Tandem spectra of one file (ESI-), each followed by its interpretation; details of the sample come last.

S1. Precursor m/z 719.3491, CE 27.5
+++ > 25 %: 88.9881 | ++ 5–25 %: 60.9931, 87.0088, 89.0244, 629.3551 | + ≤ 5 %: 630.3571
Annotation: Tentative composition C34H55O16-.
Annotated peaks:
- 629.3551 C32H53O12- (loss of C2H2O4)
- 89.0244 C3H5O3-
- 88.9881 C2HO4-
- 87.0088 C3H3O3-
- 60.9931 CHO3-

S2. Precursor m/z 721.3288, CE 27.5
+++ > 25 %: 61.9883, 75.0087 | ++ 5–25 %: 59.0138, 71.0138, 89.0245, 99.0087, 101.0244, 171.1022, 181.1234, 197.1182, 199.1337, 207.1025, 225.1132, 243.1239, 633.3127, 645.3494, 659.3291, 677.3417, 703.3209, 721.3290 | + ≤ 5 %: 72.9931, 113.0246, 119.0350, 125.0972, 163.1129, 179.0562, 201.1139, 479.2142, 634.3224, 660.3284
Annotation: Low-mass fragments fit 101.0244 C4H5O3-, 99.0087 C4H3O3-, 89.0245 C3H5O3-, 75.0087 C2H3O3-, 71.0138 C3H3O2-, 59.0138 C2H3O2-. Ranked ion formulas (unconfirmed): C27H54N4O16P- 0.16.

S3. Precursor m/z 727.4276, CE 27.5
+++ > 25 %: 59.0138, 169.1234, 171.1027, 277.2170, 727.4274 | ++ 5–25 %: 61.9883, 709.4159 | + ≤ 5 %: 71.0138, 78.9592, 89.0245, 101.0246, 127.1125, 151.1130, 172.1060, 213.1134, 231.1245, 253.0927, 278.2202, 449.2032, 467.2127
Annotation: Likely formula C38H64O13 ([M-H]-, ion C38H63O13-).
Annotated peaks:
- 727.4274 precursor
- 171.1027 C9H15O3-
- 169.1234 C10H17O2-
- 151.1130 C10H15O-
- 71.0138 C3H3O2-
- 59.0138 C2H3O2-

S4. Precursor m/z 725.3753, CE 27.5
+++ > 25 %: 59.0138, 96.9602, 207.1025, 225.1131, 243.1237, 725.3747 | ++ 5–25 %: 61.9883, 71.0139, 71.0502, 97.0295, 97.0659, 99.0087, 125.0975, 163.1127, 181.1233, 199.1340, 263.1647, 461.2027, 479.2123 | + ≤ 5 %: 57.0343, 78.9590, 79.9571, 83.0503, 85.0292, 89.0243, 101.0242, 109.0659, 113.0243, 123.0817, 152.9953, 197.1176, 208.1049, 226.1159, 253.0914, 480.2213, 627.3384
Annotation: Low-mass fragments fit 125.0975 C8H13O-, 101.0242 C4H5O3-, 99.0087 C4H3O3-, 97.0659 C6H9O-, 97.0295 C5H5O2-, 89.0243 C3H5O3-, 71.0502 C4H7O-, 71.0139 C3H3O2-, 59.0138 C2H3O2-.

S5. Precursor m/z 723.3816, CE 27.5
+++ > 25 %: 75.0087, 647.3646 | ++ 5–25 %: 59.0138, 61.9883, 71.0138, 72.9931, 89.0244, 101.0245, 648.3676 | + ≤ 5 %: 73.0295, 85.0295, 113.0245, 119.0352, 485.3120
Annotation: Low-mass fragments fit 101.0245 C4H5O3-, 89.0244 C3H5O3-, 75.0087 C2H3O3-, 72.9931 C2HO3-, 71.0138 C3H3O2-, 59.0138 C2H3O2-.

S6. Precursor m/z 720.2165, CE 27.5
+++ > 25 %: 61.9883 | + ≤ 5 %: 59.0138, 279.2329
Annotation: Ranked ion formulas (unconfirmed): C33H38NO17- 0.37.

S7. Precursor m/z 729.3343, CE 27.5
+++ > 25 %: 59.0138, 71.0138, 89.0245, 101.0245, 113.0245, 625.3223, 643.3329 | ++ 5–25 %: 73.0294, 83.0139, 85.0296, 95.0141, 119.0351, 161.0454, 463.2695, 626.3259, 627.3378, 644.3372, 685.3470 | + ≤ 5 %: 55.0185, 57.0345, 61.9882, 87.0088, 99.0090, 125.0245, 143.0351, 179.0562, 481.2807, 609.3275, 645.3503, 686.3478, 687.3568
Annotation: Likely formula C35H54O16 ([M-H]-, ion C35H53O16-).
Annotated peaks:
- 685.3470 C34H53O14- (loss of CO2)
- 645.3503 C32H53O13- (loss of C3O3)
- 481.2807 C26H41O8-
- 161.0454 C6H9O5-
- 143.0351 C6H7O4-
- 119.0351 C4H7O4-
- 113.0245 C5H5O3-
- 101.0245 C4H5O3-
- 95.0141 C5H3O2-
- 89.0245 C3H5O3-
- 85.0296 C4H5O2-
- 83.0139 C4H3O2-
- 73.0294 C3H5O2-
- 71.0138 C3H3O2-
- 59.0138 C2H3O2-

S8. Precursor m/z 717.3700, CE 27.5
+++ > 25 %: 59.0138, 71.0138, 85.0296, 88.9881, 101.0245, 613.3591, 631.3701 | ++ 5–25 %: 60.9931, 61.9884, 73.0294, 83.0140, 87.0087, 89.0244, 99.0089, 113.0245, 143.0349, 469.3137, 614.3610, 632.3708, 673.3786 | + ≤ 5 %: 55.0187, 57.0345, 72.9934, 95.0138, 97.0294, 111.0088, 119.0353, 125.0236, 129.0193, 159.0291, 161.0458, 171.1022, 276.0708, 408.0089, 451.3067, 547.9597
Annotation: Tentative composition C35H57O15-.
Annotated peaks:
- 631.3701 C32H55O12- (loss of C3H2O3)
- 613.3591 C32H53O11-
- 161.0458 C6H9O5-
- 143.0349 C6H7O4-
- 113.0245 C5H5O3-
- 101.0245 C4H5O3-
- 99.0089 C4H3O3-
- 95.0138 C5H3O2-
- 89.0244 C3H5O3-
- 88.9881 C2HO4-
- 87.0087 C3H3O3-
- 85.0296 C4H5O2-
- 83.0140 C4H3O2-
- 73.0294 C3H5O2-
- 71.0138 C3H3O2-
- 60.9931 CHO3-
- 59.0138 C2H3O2-

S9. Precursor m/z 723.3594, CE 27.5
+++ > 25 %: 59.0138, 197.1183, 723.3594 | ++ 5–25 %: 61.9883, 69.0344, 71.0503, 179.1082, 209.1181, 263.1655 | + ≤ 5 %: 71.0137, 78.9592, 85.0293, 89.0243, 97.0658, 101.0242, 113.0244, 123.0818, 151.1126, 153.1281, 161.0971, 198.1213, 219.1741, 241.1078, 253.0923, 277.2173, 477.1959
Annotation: Tentative composition C37H55O14-.
Annotated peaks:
- 723.3594 precursor
- 263.1655 C16H23O3-
- 209.1181 C12H17O3-
- 197.1183 C11H17O3-
- 179.1082 C11H15O2-
- 161.0971 C11H13O-
- 101.0242 C4H5O3-
- 97.0658 C6H9O-
- 71.0503 C4H7O-
- 71.0137 C3H3O2-
- 69.0344 C4H5O-
- 59.0138 C2H3O2-

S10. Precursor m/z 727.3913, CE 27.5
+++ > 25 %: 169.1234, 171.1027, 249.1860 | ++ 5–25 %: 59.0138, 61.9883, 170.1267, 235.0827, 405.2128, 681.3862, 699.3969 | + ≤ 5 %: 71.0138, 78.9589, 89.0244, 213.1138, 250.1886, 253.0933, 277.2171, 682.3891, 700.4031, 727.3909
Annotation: Losses from the precursor: CO to 699.3969, CH2O2 to 681.3862. Low-mass fragments fit 59.0138 C2H3O2-.

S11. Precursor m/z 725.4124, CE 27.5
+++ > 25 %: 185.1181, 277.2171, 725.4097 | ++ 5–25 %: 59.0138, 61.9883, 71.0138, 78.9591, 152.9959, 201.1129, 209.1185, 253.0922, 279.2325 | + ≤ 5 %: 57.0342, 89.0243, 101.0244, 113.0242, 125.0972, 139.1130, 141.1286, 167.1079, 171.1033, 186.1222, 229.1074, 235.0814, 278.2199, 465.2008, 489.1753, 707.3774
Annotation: Low-mass fragments fit 71.0138 C3H3O2-, 59.0138 C2H3O2-.

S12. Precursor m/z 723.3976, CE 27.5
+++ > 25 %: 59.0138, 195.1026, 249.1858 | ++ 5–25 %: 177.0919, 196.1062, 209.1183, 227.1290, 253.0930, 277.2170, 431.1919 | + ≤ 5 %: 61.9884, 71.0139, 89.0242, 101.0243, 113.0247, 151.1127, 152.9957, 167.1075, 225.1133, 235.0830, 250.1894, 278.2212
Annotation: Tentative composition C38H59O13-.
Annotated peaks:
- 253.0930 C9H17O8-
- 249.1858 C16H25O2-
- 227.1290 C12H19O4-
- 209.1183 C12H17O3-
- 195.1026 C11H15O3-
- 177.0919 C11H13O2-
- 59.0138 C2H3O2-

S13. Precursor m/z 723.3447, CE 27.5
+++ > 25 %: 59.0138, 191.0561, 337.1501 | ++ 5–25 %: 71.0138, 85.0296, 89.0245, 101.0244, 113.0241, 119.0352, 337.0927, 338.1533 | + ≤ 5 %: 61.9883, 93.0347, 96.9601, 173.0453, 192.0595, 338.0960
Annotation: Tentative composition C33H55O17-.
Annotated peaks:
- 191.0561 C7H11O6-
- 119.0352 C4H7O4-
- 113.0241 C5H5O3-
- 101.0244 C4H5O3-
- 93.0347 C6H5O-
- 89.0245 C3H5O3-
- 85.0296 C4H5O2-
- 71.0138 C3H3O2-
- 59.0138 C2H3O2-

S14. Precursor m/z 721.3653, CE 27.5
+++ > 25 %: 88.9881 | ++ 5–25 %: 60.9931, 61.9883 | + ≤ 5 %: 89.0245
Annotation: Ranked ion formulas (unconfirmed): C47H49N2O5- 0.16.

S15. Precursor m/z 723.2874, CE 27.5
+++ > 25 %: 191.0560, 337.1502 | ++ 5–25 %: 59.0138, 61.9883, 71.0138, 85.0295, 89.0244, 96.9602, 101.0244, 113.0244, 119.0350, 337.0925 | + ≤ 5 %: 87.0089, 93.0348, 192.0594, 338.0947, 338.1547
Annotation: Tentative composition C35H47O16-.
Annotated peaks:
- 191.0560 C7H11O6-
- 119.0350 C4H7O4-
- 113.0244 C5H5O3-
- 101.0244 C4H5O3-
- 93.0348 C6H5O-
- 89.0244 C3H5O3-
- 85.0295 C4H5O2-
- 71.0138 C3H3O2-
- 59.0138 C2H3O2-

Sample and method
Study organism: Lycium chinense
MS platform: Q Exactive
Title: Reference metabolome of Lycium chinense, several tissues, redundant spectra removed
